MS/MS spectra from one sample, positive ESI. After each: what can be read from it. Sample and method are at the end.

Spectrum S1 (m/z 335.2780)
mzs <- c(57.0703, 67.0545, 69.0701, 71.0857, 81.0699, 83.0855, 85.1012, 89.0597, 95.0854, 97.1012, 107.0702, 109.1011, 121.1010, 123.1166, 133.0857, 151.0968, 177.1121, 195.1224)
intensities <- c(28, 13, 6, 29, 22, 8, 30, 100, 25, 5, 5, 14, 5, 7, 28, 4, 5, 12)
label <- c("C4H9+", "C5H7+", "C5H9+", "C5H11+", "C6H9+", "C6H11+", "C6H13+", NA, "C7H11+", "C7H13+", "C4H11O3+", "C8H13+", NA, NA, NA, "C6H15O4+", NA, "C8H19O5+")
Interpretation: [M+H]+ of C18H38O5; a weak lead is 2-[2-[2-(2-decoxyethoxy)ethoxy]ethoxy]ethanol, CCCCCCCCCCOCCOCCOCCOCCO or something close to it. Likely class: Organooxygen compounds. Retention time: 380 s.
Structure candidates for C18H38O5 [M+H]+, most likely first: 2-[2-[2-(2-decoxyethoxy)ethoxy]ethoxy]ethanol, CCCCCCCCCCOCCOCCOCCOCCO: 0.65 | not listed: 0.35

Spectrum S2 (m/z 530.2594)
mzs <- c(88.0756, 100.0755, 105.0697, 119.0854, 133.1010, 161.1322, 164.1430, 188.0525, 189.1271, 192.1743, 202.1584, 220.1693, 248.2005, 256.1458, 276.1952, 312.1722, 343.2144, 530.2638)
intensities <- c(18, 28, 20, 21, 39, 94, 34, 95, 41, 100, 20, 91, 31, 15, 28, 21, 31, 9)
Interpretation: By mass alone: 164.1430 C11H18N+, 161.1322 C12H17+, 119.0854 C9H11+, 105.0697 C8H9+, 100.0755 C5H10NO+, 88.0756 C4H10NO+. Retention time: 385 s.

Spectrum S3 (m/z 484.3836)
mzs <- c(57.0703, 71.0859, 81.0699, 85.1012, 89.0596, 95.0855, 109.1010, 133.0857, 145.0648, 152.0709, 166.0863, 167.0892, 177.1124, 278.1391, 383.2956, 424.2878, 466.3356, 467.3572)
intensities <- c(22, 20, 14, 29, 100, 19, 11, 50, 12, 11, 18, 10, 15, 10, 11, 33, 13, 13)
label <- c("C4H9+", "C5H11+", "C6H9+", "C6H13+", "C4H9O2+", "C7H11+", "C8H13+", NA, "C10H9O+", "C8H10NO2+", "C9H12NO2+", NA, "C8H17O4+", NA, NA, NA, NA, "C24H51O8+ (loss of NH3)")
Interpretation: Ion C24H54NO8+, likely [M+NH4]+ of C24H50O8; structure open. Retention time: 382 s.
Structure candidates for C24H50O8 [M+NH4]+, most likely first: CCCCCCCCCCOCCOCCOCCOCCOCCOCCOCCO: 0.38 | CCCCCCCCCCC(O)COCCOCCOCCOCCOCCOCCO: 0.06 | not listed: 0.56

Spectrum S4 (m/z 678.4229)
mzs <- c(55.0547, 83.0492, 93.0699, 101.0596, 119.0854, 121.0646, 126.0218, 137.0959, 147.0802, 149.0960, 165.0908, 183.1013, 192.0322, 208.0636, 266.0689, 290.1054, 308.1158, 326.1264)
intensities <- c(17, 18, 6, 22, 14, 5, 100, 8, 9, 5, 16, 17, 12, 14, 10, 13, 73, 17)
label <- c("C4H7+", "C5H7O+", "C7H9+", "C5H9O2+", "C9H11+", "C8H9O+", "C2H8NO3S+", "C9H13O+", "C10H11O+", "C10H13O+", "C10H13O2+", "C10H15O3+", "C6H10NO4S+", "C7H14NO4S+", "C9H16NO6S+", "C12H20NO5S+", "C12H22NO6S+", "C12H24NO7S+")
Interpretation: Best ion formula, uncertain: C34H64NO10S+. Retention time: 372 s.

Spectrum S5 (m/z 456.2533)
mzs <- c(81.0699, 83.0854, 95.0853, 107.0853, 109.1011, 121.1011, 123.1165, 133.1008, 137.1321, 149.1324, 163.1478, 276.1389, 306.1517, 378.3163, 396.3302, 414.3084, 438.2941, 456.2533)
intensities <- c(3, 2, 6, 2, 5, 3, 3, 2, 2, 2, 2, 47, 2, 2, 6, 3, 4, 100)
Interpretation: Candidate ion formulas, none certain: C30H34NO3+ (score 0.46, explains 73%). By mass alone: 109.1011 C8H13+, 95.0853 C7H11+, 81.0699 C6H9+. Retention time: 393 s.

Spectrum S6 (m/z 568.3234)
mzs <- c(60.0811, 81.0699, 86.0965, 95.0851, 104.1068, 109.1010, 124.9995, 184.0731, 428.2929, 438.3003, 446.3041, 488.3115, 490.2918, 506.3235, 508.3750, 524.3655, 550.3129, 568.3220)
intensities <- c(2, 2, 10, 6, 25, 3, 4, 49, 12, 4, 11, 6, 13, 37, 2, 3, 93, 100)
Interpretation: Candidate ion formulas, none certain: C31H47NNaO7+ (score 0.75, explains 90%). If right, neutral C31H47NO7, [M+Na]+. If C31H47NNaO7+: peaks explained: 550.3129 C31H45NNaO6+, 506.3235 C30H45NNaO4+, 490.2918 C29H41NNaO4+, 488.3115 C30H43NNaO3+, 428.2929 C28H39NNaO+, 184.0731 C10H11NNaO+, 104.1068 C5H14NO+, 95.0851 C7H11+, 86.0965 C5H12N+. Precursor loses H2O to 550.3129. Retention time: 373 s.

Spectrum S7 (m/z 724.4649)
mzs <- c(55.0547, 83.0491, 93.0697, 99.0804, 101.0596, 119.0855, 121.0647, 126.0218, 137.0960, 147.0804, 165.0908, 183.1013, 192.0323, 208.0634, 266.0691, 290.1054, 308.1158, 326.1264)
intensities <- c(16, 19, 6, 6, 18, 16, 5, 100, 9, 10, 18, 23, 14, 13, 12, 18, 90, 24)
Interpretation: Candidate ion formulas, none certain: C36H70NO11S+ (score 0.50, explains 100%). By mass alone: 137.0960 C9H13O+, 121.0647 C8H9O+, 119.0855 C9H11+, 101.0596 C5H9O2+, 99.0804 C6H11O+, 93.0697 C7H9+, 83.0491 C5H7O+, 55.0547 C4H7+. Retention time: 373 s.

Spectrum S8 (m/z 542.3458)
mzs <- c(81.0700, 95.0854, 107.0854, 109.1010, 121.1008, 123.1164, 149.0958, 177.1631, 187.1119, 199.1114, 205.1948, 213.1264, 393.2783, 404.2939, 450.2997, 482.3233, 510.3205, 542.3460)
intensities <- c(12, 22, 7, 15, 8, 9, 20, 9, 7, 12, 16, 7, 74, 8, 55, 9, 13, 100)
label <- c("C6H9+", "C7H11+", "C8H11+", "C8H13+", NA, NA, "C10H13O+", "C13H21+", "C13H15O+", "C14H15O+", "C15H25+", "C15H17O+", "C27H37O2+", "C28H38NO+", "C29H40NO3+ (loss of C3H8O3)", NA, "C31H44NO5+ (loss of CH4O)", "C32H48NO6+ (precursor)")
Interpretation: Ion C32H48NO6+, likely [M+H]+ of C32H47NO6; structure open. Retention time: 386 s.

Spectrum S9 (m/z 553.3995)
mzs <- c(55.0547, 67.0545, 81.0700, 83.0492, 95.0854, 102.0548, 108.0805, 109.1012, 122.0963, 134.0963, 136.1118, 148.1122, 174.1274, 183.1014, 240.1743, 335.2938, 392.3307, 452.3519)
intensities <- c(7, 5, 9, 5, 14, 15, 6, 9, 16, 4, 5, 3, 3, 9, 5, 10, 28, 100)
label <- c("C4H7+", "C5H7+", "C6H9+", "C5H7O+", "C7H11+", "C4H8NO2+", "C7H10N+", "C8H13+", "C8H12N+", NA, "C9H14N+", NA, NA, "C10H15O3+", "C17H22N+", "C22H39O2+", "C28H42N+", "C30H46NO2+")
Interpretation: Ion C34H53N2O4+, likely [M+H]+ of C34H52N2O4; structure open. Likely class: Prenol lipids. Retention time: 375 s.

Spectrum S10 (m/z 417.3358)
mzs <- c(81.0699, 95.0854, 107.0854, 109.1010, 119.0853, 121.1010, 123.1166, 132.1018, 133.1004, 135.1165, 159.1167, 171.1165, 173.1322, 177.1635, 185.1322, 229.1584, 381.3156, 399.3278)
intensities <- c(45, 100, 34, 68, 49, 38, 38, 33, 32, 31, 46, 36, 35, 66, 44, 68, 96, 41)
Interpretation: Precursor loses 2 H2O to 381.3156. By mass alone: 173.1322 C13H17+, 171.1165 C13H15+, 159.1167 C12H15+, 132.1018 C6H14NO2+, 119.0853 C9H11+, 109.1010 C8H13+, 107.0854 C8H11+, 95.0854 C7H11+, 81.0699 C6H9+. Retention time: 378 s.

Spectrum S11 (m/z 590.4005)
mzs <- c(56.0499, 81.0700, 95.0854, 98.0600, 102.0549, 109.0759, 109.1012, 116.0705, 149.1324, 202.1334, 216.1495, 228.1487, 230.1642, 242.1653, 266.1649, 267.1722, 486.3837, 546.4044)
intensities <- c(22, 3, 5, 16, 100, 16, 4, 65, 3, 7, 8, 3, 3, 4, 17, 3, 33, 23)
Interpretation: By mass alone: 116.0705 C5H10NO2+, 109.0759 C6H9N2+, 102.0549 C4H8NO2+, 98.0600 C5H8NO+, 56.0499 C3H6N+. Retention time: 382 s.

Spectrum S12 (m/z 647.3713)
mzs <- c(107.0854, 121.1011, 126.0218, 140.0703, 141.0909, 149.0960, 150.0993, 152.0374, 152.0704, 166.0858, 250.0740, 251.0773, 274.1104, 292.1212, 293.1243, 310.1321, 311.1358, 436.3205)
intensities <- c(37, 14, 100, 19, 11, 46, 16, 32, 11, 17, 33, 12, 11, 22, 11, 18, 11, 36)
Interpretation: Candidate ion formulas, none certain: C35H55N2O7S+ (score 0.12, explains 93%). By mass alone: 152.0704 C8H10NO2+, 149.0960 C10H13O+, 141.0909 C8H13O2+, 140.0703 C7H10NO2+, 107.0854 C8H11+. Retention time: 372 s.

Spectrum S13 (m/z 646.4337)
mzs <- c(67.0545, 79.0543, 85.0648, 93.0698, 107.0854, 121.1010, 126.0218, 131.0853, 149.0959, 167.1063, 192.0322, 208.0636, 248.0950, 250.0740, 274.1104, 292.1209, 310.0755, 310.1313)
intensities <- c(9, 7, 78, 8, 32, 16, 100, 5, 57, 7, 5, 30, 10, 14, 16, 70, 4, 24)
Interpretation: Candidate ion formulas, none certain: C34H64NO8S+ (score 0.15, explains 98%). By mass alone: 149.0959 C10H13O+, 107.0854 C8H11+, 93.0698 C7H9+, 85.0648 C5H9O+, 79.0543 C6H7+, 67.0545 C5H7+. Retention time: 391 s.

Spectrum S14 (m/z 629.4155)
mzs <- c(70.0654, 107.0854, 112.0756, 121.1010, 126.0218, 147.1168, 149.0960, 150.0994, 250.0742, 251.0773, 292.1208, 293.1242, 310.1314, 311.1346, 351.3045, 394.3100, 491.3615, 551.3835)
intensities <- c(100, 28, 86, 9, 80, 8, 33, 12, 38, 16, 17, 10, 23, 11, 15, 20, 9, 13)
label <- c("C4H8N+", "C8H11+", "C6H10NO+", NA, NA, "C11H15+", "C10H13O+", NA, "C15H10N2O2+•", NA, "C18H16N2O2+•", NA, "C18H18N2O3+•", NA, "C26H39+", "C27H40NO+", "C32H47N2O2+", "C34H51N2O4+ (loss of C2H6O3)")
Interpretation: Best ion formula, uncertain: C36H57N2O7+. Retention time: 379 s.

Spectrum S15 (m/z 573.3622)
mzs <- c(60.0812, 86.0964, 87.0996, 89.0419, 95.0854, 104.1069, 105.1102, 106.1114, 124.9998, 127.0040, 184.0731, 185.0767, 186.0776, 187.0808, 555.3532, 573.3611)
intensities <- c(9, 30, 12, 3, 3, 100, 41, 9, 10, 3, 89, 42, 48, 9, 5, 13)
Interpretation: By mass alone: 104.1069 C5H14NO+, 86.0964 C5H12N+, 60.0812 C3H10N+. Retention time: 375 s.

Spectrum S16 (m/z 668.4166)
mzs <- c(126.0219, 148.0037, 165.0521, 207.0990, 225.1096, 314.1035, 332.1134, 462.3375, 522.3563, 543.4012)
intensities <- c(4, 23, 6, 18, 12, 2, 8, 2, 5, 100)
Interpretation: Candidate ion formulas, none certain: C34H63NNaO8S+ (score 0.09, explains 97%). Retention time: 382 s.

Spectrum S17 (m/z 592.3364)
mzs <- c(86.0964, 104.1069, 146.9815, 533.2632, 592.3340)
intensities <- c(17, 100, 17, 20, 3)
label <- c("C5H12N+", "C5H14NO+", "C2H5NaO4P+", "C27H43NaO7P+ (loss of C3H9N)", "C30H52NNaO7P+ (precursor)")
Interpretation: Likely the lipid LPC 22:5 (C30H52NO7P, [M+Na]+). Retention time: 374 s.

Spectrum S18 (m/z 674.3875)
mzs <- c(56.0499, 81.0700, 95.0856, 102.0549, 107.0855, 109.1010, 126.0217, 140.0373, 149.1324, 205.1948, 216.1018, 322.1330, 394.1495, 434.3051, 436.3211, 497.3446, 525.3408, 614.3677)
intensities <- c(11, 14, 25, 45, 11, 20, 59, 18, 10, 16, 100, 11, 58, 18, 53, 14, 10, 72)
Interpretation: Precursor loses C2H4O2 to 614.3677. By mass alone: 149.1324 C11H17+, 109.1010 C8H13+, 107.0855 C8H11+, 102.0549 C4H8NO2+, 95.0856 C7H11+, 81.0700 C6H9+, 56.0499 C3H6N+. Retention time: 383 s.

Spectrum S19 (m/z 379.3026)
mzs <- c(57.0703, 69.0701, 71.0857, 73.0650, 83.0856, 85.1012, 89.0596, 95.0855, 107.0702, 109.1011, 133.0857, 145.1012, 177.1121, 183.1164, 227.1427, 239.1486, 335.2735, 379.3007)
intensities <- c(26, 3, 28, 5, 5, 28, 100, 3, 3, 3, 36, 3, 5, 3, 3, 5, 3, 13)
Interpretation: By mass alone: 89.0596 C4H9O2+, 85.1012 C6H13+, 83.0856 C6H11+, 73.0650 C4H9O+, 71.0857 C5H11+, 57.0703 C4H9+. Retention time: 379 s.

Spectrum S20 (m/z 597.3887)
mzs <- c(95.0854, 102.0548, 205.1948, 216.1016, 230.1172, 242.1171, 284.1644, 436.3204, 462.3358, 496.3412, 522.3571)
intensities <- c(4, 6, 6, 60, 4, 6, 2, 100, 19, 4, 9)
label <- c(NA, "C4H8NO2+", "C15H25+", "C13H14NO2+", NA, "C15H16NO2+", NA, "C29H42NO2+", "C31H44NO2+", NA, "C33H48NO4+ (loss of C2H5NO2)")
Interpretation: Best ion formula, uncertain: C35H53N2O6+. Retention time: 392 s.

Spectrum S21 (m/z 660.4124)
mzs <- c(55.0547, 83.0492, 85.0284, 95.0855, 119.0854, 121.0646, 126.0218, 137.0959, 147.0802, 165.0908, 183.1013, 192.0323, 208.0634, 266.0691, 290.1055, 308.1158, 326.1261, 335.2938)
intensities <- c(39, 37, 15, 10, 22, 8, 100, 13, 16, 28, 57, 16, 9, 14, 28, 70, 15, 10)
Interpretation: By mass alone: 137.0959 C9H13O+, 121.0646 C8H9O+, 119.0854 C9H11+, 95.0855 C7H11+, 85.0284 C4H5O2+, 83.0492 C5H7O+, 55.0547 C4H7+. Retention time: 374 s.

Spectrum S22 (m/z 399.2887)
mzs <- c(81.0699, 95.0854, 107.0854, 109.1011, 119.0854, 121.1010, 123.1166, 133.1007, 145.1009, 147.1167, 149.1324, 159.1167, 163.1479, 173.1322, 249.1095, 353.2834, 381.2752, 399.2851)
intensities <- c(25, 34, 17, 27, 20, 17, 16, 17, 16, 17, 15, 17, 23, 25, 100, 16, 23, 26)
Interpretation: Precursor loses CH2O2 to 353.2834. By mass alone: 173.1322 C13H17+, 163.1479 C12H19+, 159.1167 C12H15+, 149.1324 C11H17+, 147.1167 C11H15+, 145.1009 C11H13+, 119.0854 C9H11+, 109.1011 C8H13+, 107.0854 C8H11+, 95.0854 C7H11+, 81.0699 C6H9+. Retention time: 384 s.

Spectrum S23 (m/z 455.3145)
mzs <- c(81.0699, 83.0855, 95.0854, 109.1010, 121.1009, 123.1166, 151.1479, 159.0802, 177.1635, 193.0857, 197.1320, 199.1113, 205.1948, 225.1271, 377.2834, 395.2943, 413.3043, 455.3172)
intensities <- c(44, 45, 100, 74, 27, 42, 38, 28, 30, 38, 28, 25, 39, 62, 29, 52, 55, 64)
label <- c("C6H9+", "C6H11+", "C7H11+", "C8H13+", NA, NA, "C11H19+", "C11H11O+", "C13H21+", "C11H13O3+", "C15H17+", "C14H15O+", "C15H25+", "C16H17O+", "C27H37O+ (loss of C2H6O3)", "C27H39O2+ (loss of C2H4O2)", "C27H41O3+ (loss of C2H2O)", "C29H43O4+ (precursor)")
Interpretation: Best ion formula, uncertain: C29H43O4+. Retention time: 391 s.

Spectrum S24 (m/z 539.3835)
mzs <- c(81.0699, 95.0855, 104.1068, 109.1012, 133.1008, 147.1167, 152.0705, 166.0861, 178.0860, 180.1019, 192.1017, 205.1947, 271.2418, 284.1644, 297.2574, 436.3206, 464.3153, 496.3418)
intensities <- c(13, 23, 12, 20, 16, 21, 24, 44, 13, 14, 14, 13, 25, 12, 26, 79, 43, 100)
label <- c("C6H9+", "C7H11+", "C5H14NO+", "C8H13+", NA, "C11H15+", "C8H10NO2+", "C9H12NO2+", "C10H12NO2+", "C10H14NO2+", "C11H14NO2+", "C15H25+", "C20H31+", "C18H22NO2+", "C22H33+", "C29H42NO2+", "C30H42NO3+ (loss of C3H9NO)", "C31H46NO4+ (loss of C2H5N)")
Interpretation: Best ion formula, uncertain: C33H51N2O4+. Retention time: 386 s.

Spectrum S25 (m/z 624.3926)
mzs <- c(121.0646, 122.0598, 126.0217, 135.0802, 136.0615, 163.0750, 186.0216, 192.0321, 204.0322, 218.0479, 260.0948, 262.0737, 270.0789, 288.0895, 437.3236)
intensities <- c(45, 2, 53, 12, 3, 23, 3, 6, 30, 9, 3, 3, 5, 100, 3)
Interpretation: By mass alone: 135.0802 C9H11O+, 121.0646 C8H9O+. Retention time: 389 s.

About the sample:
Source given for the study: environmental samples
Instrument: Q Exactive
Method: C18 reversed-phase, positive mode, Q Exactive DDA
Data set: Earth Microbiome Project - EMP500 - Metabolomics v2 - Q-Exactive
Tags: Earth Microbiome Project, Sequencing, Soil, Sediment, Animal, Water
